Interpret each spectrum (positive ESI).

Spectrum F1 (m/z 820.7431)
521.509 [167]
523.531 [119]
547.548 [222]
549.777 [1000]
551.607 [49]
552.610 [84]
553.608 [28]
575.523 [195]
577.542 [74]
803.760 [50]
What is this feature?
The ion is C51H98NO6+. A better scan would help confirm this. Some main peaks are unassigned, so the spectrum may be mixed. Eluted at 27.4 min.

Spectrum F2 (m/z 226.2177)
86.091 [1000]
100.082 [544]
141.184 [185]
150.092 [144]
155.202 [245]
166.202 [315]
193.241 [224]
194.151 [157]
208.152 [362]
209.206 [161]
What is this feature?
Tentative composition C14H28NO+. A better scan would help confirm this. Some main peaks are unassigned, so the spectrum may be mixed. Eluted at 27.4 min.

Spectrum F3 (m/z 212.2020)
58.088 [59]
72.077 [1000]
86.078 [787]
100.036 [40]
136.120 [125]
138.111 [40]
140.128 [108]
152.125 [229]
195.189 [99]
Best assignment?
Tentative composition C13H26NO+. Some main peaks are unassigned, so the spectrum may be mixed. Eluted at 27.4 min.

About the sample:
Sample origin: Homo sapiens
MS platform: LTQ Orbitrap Velos
Preparation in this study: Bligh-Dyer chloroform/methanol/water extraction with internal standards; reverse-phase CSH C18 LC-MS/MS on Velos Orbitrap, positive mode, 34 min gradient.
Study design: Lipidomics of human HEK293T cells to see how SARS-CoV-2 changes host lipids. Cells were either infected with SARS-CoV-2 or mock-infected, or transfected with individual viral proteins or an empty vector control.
Strain: HEK293T
Treatment: viral protein E plasmid
Time: 48 h
Material: cells
Dataset: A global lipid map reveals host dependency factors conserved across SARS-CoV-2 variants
